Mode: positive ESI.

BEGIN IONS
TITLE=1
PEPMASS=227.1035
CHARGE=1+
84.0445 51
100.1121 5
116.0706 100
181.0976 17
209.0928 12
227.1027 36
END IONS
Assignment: [M+H]+ of C10H14N2O4; a weak lead is PyroGlu-Pro, O=C1CCC(C(=O)N2CCCC2C(=O)O)N1 or something close to it. Class: Carboxylic acids and derivatives. Estimated probability 0.53. Retention time: 0.5 min.
Structure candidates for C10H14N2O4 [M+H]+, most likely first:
- PyroGlu-Pro, O=C1CCC(C(=O)N2CCCC2C(=O)O)N1 (53%)
- CC1=NC(C(=O)N2CCCC2C(=O)O)CO1 (5%)
- Cyclo(Pro-Glu), O=C(O)CCC1NC(=O)C2CCCN2C1=O (3%)
- other (39%)
Fragment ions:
- 84.0445 C4H6NO+
- 116.0706 C5H10NO2+
- 181.0976 C9H13N2O2+ (CH2O2 lost)
- 209.0928 C10H13N2O3+ (H2O lost)
- 227.1027 precursor

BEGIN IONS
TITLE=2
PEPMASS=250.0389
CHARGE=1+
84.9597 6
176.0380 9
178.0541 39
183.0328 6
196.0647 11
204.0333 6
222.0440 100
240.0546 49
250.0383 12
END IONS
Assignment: Reads as calcium adduct ion (CaC10H12NO4+). Estimated probability 0.94. Retention time: 0.5 min.

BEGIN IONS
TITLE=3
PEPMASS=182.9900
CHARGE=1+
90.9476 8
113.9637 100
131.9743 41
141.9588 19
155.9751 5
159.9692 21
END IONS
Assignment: Reads as inorganic or metal-containing ion. Estimated probability 0.80. Retention time: 0.5 min.

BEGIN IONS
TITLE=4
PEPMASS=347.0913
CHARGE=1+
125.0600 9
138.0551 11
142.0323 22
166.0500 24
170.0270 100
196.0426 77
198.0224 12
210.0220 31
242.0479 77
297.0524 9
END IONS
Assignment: Likely formula C13H18N2O7S ([M+H]+, ion C13H19N2O7S+). Estimated probability 0.86. Retention time: 0.6 min.
Fragment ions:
- 125.0600 C7H9O2+
- 138.0551 C7H8NO2+
- 142.0323 C6H8NOS+
- 166.0500 C8H8NO3+
- 170.0270 C7H8NO2S+
- 196.0426 C9H10NO2S+
- 198.0224 C8H8NO3S+
- 210.0220 C9H8NO3S+
- 242.0479 C10H12NO4S+

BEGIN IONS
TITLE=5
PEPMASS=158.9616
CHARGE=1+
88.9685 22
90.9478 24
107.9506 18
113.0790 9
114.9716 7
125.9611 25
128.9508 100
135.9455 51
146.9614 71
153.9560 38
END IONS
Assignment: Reads as inorganic or metal-containing ion. Estimated probability 0.80. Retention time: 0.6 min.

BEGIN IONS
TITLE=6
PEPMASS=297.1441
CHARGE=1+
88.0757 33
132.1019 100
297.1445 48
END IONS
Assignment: Likely formula C14H20N2O5 ([M+H]+, ion C14H21N2O5+). This scan alone may not settle the call. Estimated probability 0.72. Retention time: 0.6 min.
Fragment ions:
- 88.0757 C4H10NO+
- 132.1019 C6H14NO2+
- 297.1445 precursor

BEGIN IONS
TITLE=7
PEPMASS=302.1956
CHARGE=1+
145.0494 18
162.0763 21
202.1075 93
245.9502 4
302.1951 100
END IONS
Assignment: [M+H]+ of C15H27NO5, probably CC1(C)CC(O)CC(C)(C)N1CCOC(=O)CCC(=O)O. Estimated probability 0.72. Retention time: 0.6 min.
Structure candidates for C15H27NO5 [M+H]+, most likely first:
- CC1(C)CC(O)CC(C)(C)N1CCOC(=O)CCC(=O)O (72%)
- other (28%)
Fragment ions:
- 145.0494 C6H9O4+
- 162.0763 C6H12NO4+
- 202.1075 C9H16NO4+
- 302.1951 precursor

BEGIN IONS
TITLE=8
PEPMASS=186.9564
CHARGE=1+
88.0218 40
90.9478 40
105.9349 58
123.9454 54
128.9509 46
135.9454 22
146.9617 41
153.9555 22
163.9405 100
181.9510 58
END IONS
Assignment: Reads as inorganic or metal-containing ion. Estimated probability 0.80. Retention time: 0.6 min.

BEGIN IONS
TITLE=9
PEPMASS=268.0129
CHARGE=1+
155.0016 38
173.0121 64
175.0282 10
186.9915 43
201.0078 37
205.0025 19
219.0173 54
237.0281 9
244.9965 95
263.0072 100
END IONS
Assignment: Reads as metal adduct ion. Estimated probability 0.83. Retention time: 0.7 min.

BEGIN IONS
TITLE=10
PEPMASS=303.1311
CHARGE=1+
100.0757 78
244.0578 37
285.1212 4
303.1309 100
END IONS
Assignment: Tentative composition C14H20N2NaO4+. This scan alone may not settle the call. Estimated probability 0.69. Retention time: 0.7 min.
Fragment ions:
- 100.0757 C5H10NO+
- 244.0578 C11H11NNaO4+ (C3H9N lost)
- 285.1212 C14H18N2NaO3+ (H2O lost)
- 303.1309 precursor

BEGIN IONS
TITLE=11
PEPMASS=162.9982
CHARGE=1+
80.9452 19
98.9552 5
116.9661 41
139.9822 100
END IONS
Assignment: Reads as inorganic or metal-containing ion. Estimated probability 0.80. Retention time: 0.7 min.

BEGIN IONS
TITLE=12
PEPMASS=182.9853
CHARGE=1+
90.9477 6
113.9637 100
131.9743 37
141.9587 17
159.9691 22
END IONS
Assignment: Reads as inorganic or metal-containing ion. Estimated probability 0.80. Retention time: 0.8 min.

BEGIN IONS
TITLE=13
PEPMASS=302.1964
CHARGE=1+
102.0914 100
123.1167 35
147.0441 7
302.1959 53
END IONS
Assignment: [M+H]+ of C15H27NO5; best candidate, uncertain: CC1(C)CC(OC(=O)CCC(=O)O)CC(C)(C)N1CCO. Estimated probability 0.63. Retention time: 1.0 min.
Structure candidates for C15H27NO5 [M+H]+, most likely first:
- CC1(C)CC(OC(=O)CCC(=O)O)CC(C)(C)N1CCO (63%)
- CC1(C)CC(O)CC(C)(C)N1CCOC(=O)CCC(=O)O (5%)
- CCON1C(C)(C)CC(OC(=O)CCC(=O)O)CC1(C)C (4%)
- CC(O)N1C(C)(C)CC(OC(=O)CCC(=O)O)CC1(C)C (3%)
- other (25%)
Fragment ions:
- 102.0914 C5H12NO+
- 123.1167 C9H15+
- 147.0441 C9H7O2+
- 302.1959 precursor

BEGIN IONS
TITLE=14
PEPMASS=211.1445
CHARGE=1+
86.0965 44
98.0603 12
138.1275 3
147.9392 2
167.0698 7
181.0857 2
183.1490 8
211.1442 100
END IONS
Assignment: [M+H]+ of C11H18N2O2; a weak lead is Cyclo(proline-leucine), CC(C)CC1NC(=O)C2CCCN2C1=O or something close to it. Class: Carboxylic acids and derivatives. Estimated probability 0.54. Retention time: 1.0 min.
Structure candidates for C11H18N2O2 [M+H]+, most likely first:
- Cyclo(proline-leucine), CC(C)CC1NC(=O)C2CCCN2C1=O (54%)
- other (46%)
Fragment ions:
- 86.0965 C5H12N+
- 98.0603 C5H8NO+
- 138.1275 C9H16N+ (C2H3NO2 lost)
- 183.1490 C10H19N2O+ (CO lost)
- 211.1442 precursor

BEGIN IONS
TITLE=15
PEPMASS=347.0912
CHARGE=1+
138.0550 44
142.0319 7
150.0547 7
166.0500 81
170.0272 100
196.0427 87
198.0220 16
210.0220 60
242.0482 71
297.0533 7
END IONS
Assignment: Likely formula C13H18N2O7S ([M+H]+, ion C13H19N2O7S+). Estimated probability 0.86. Retention time: 1.1 min.
Fragment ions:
- 138.0550 C7H8NO2+
- 142.0319 C6H8NOS+
- 150.0547 C8H8NO2+
- 166.0500 C8H8NO3+
- 170.0272 C7H8NO2S+
- 196.0427 C9H10NO2S+
- 198.0220 C8H8NO3S+
- 210.0220 C9H8NO3S+
- 242.0482 C10H12NO4S+
- 297.0533 C12H13N2O5S+ (CH6O2 lost)

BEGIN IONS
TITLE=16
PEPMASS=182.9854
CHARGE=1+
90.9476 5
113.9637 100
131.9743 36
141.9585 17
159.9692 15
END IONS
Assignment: Reads as inorganic or metal-containing ion. Estimated probability 0.80. Retention time: 1.2 min.

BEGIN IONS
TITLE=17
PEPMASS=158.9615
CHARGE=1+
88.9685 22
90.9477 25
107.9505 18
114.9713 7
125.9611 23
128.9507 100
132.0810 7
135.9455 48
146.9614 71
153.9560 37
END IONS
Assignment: Reads as inorganic or metal-containing ion. Estimated probability 0.80. Retention time: 1.2 min.

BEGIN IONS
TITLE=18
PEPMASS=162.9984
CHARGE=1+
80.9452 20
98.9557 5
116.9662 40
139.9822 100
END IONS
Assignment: Reads as inorganic or metal-containing ion. Estimated probability 0.80. Retention time: 1.3 min.

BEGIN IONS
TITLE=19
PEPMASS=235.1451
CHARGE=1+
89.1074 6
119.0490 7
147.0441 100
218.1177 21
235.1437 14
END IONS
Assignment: [M+H]+ of C13H18N2O2, probably Coumaroyl putrescin, NCCCCNC(=O)C=Cc1ccc(O)cc1. Class: Cinnamic acids and derivatives. Estimated probability 0.89. Retention time: 1.4 min.
Structure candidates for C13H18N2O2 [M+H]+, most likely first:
- Coumaroyl putrescin, NCCCCNC(=O)C=Cc1ccc(O)cc1 (89%)
- other (11%)
Fragment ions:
- 89.1074 C4H13N2+
- 119.0490 C8H7O+
- 147.0441 C9H7O2+ coumaroyl acylium
- 218.1177 C13H16NO2+ (NH3 lost)
- 235.1437 precursor

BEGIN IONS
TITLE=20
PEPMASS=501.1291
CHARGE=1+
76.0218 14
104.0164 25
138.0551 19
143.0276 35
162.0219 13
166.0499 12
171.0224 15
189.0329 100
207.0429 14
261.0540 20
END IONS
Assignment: Tentative composition C19H25N4O10S+. Estimated probability 0.64. Retention time: 1.5 min.
Fragment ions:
- 76.0218 C2H6NS+
- 104.0164 C3H6NOS+
- 138.0551 C7H8NO2+
- 143.0276 C5H7N2OS+
- 162.0219 C5H8NO3S+
- 166.0499 C8H8NO3+
- 207.0429 C6H11N2O4S+

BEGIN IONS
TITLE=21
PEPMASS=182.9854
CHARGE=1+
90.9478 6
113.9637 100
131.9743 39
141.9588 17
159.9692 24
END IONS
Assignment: Reads as inorganic or metal-containing ion. Estimated probability 0.80. Retention time: 1.6 min.

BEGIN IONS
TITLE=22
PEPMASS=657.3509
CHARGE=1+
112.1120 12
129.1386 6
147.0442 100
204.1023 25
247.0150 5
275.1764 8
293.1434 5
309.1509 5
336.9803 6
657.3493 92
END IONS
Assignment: Tentative composition C34H49N4O9+. This scan alone may not settle the call. Estimated probability 0.71. Retention time: 1.6 min.
Fragment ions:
- 112.1120 C7H14N+
- 129.1386 C7H17N2+
- 147.0442 C9H7O2+
- 204.1023 C12H14NO2+
- 275.1764 C16H23N2O2+
- 657.3493 precursor

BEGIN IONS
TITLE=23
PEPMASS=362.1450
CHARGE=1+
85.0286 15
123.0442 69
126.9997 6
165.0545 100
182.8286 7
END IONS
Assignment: Likely formula C15H20O9 ([M+NH4]+, ion C15H24NO9+). Estimated probability 0.71. Retention time: 1.7 min.
Structure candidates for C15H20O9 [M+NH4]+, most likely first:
- O=C(O)CCc1ccc(O)cc1OC1OC(CO)C(O)C(O)C1O (12%)
- O=C(O)CCc1cccc(O)c1OC1OC(CO)C(O)C(O)C1O (5%)
- other (83%)
Fragment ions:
- 85.0286 C4H5O2+
- 123.0442 C7H7O2+
- 165.0545 C9H9O3+

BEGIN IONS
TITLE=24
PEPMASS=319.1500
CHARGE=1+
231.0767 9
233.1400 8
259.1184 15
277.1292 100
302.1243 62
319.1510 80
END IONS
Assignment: Tentative composition C14H19N6O3+. Estimated probability 0.77. Retention time: 1.7 min.
Fragment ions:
- 231.0767 C12H11N2O3+ (C2H8N4 lost)
- 233.1400 C12H17N4O+ (C2H2N2O2 lost)
- 259.1184 C13H15N4O2+ (CH4N2O lost)
- 277.1292 C13H17N4O3+ (CH2N2 lost)
- 302.1243 C14H16N5O3+ (NH3 lost)
- 319.1510 precursor

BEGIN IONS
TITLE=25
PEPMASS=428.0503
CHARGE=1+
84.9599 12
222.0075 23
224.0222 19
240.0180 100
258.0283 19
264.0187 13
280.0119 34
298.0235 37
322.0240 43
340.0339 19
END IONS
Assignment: No confident match or formula. Retention time: 1.7 min.

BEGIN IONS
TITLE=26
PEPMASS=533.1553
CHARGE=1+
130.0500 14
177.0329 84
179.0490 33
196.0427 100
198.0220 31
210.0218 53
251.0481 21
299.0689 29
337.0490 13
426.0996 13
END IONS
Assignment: Likely formula C20H28N4O11S ([M+H]+, ion C20H29N4O11S+). Class: Carboxylic acids and derivatives. Estimated probability 0.78. Retention time: 1.8 min.
Fragment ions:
- 130.0500 C5H8NO3+
- 196.0427 C9H10NO2S+
- 198.0220 C8H8NO3S+
- 210.0218 C9H8NO3S+
- 299.0689 C12H15N2O5S+
- 337.0490 C14H13N2O6S+

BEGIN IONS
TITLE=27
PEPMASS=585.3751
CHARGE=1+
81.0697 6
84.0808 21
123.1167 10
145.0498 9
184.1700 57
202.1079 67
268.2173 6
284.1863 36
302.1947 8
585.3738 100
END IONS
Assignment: Likely formula C30H52N2O9 ([M+H]+, ion C30H53N2O9+). This scan alone may not settle the call. Estimated probability 0.73. Retention time: 1.8 min.
Structure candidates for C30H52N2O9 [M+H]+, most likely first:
- CC1(C)CC(O)CC(C)(C)N1CCOC(=O)CCC(=O)OC1CC(C)(C)N(CCOC(=O)CCC(=O)O)C(C)(C)C1 (in silico) (12%)
- other (88%)
Fragment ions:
- 81.0697 C6H9+
- 84.0808 C5H10N+
- 123.1167 C9H15+
- 145.0498 C6H9O4+
- 184.1700 C11H22NO+
- 202.1079 C9H16NO4+
- 284.1863 C15H26NO4+
- 585.3738 precursor

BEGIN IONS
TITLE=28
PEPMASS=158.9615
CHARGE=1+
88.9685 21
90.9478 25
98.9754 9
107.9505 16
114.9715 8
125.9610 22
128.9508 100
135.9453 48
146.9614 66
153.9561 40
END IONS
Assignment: Reads as inorganic or metal-containing ion. Estimated probability 0.80. Retention time: 1.8 min.

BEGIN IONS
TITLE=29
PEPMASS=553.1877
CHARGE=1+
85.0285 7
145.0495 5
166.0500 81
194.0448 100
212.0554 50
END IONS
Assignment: [M+NH4]+ of C21H29NO15; a weak lead is DIBOA dihexose, COc1ccc2c(c1)OC(OC1OC(CO)C(O)C(OC3OC(CO)C(O)C(O)C3O)C1O)C(=O)N2O or something close to it. Class: Benzoxazines. Estimated probability 0.53. Retention time: 1.9 min.
Structure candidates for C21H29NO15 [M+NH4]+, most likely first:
- DIBOA dihexose, COc1ccc2c(c1)OC(OC1OC(CO)C(O)C(OC3OC(CO)C(O)C(O)C3O)C1O)C(=O)N2O (26%)
- COc1ccc2c(c1)OC(OC1OC(CO)C(O)C(O)C1O)C(=O)N2OC1OC(CO)C(O)C(O)C1O (13%)
- COc1ccc2c(c1)OC(OC1OC(COC3OC(CO)C(O)C(O)C3O)C(O)C(O)C1O)C(=O)N2O (in silico) (5%)
- COc1ccc2c(c1)OC(OC1OC(CO)C(OC3OC(CO)C(O)C(O)C3O)C(O)C1O)C(=O)N2O (in silico) (3%)
- DIMBOA + O-Hex-Hex, COc1ccc2c(c1)OC(OC1OC(CO)C(O)C(O)C1OC1OC(CO)C(O)C(O)C1O)C(=O)N2O (in silico) (3%)
- other (50%)
Fragment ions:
- 85.0285 C4H5O2+
- 145.0495 C6H9O4+
- 166.0500 C8H8NO3+
- 194.0448 C9H8NO4+
- 212.0554 C9H10NO5+

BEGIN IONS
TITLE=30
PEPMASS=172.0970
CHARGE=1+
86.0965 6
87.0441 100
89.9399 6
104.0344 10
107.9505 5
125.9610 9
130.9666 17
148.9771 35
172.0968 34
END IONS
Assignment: Composition C8H14NO3+; not identified further. This scan alone may not settle the call. Estimated probability 0.97. Retention time: 1.9 min.
Fragment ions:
- 86.0965 C5H12N+ (C3H2O3 lost)
- 87.0441 C4H7O2+ (C4H7NO lost)
- 104.0344 C3H6NO3+ (C5H8 lost)
- 172.0968 precursor

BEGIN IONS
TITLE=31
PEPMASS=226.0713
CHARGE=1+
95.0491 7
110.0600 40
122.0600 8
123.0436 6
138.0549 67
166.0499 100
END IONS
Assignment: [M+H]+ of C10H11NO5; best candidate, uncertain: HDMBOA, COc1ccc2c(c1)OC(O)C(=O)N2OC. Estimated probability 0.66. Retention time: 1.9 min.
Structure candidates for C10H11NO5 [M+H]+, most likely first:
- HDMBOA, COc1ccc2c(c1)OC(O)C(=O)N2OC (66%)
- COC(=O)C(=O)Nc1cc(OC)ccc1O (in silico) (3%)
- other (31%)
Fragment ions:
- 95.0491 C6H7O+
- 110.0600 C6H8NO+
- 122.0600 C7H8NO+
- 123.0436 C7H7O2+
- 138.0549 C7H8NO2+ (C3H4O3 lost)
- 166.0499 C8H8NO3+ (C2H4O2 lost)

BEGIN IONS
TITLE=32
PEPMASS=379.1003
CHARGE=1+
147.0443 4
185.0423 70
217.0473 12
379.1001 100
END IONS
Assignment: Likely Feruloyl Hexoside, COc1cc(C=CC(=O)OC2OC(CO)C(O)C(O)C2O)ccc1O or a close isomer (C16H20O9, [M+Na]+). Estimated probability 0.81. Retention time: 1.9 min.
Structure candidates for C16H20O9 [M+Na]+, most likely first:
- Feruloyl Hexoside, COc1cc(C=CC(=O)OC2OC(CO)C(O)C(O)C2O)ccc1O (27%)
- COc1cc(C=CC(=O)O)ccc1OC1OC(CO)C(O)C(O)C1O (21%)
- COc1ccc(C=CC(=O)OC2OC(CO)C(O)C(O)C2O)cc1O (3%)
- other (49%)
Fragment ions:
- 147.0443 C9H7O2+
- 185.0423 C6H10NaO5+
- 217.0473 C10H10NaO4+
- 379.1001 precursor

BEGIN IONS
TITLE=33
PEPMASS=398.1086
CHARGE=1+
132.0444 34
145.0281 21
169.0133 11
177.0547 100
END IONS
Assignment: Likely formula C17H19NO10 ([M+H]+, ion C17H20NO10+). Class: Organooxygen compounds. This scan alone may not settle the call. Estimated probability 0.92. Retention time: 1.9 min.
Structure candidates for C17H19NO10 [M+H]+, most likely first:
- O=C(O)CC(=O)OCC1OC(OC2C(O)=Nc3ccccc32)C(O)C(O)C1O (in silico) (16%)
- other (84%)
Fragment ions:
- 132.0444 C8H6NO+
- 145.0281 C9H5O2+
- 169.0133 C7H5O5+
- 177.0547 C10H9O3+

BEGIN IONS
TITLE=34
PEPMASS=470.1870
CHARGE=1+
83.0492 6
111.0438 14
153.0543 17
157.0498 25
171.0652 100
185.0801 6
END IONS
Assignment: Likely formula C18H28O13 ([M+NH4]+, ion C18H32NO13+). Estimated probability 0.89. Retention time: 1.9 min.
Fragment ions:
- 83.0492 C5H7O+
- 111.0438 C6H7O2+
- 153.0543 C8H9O3+
- 157.0498 C7H9O4+
- 171.0652 C8H11O4+
- 185.0801 C9H13O4+

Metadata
Organism: Zea mays, Bacillus subtilis
MS platform: Q-Exactive
Preparation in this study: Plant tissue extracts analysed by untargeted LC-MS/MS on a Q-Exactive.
Time: time point T4
Material: root
Study: Corn Time Laps II
Keywords: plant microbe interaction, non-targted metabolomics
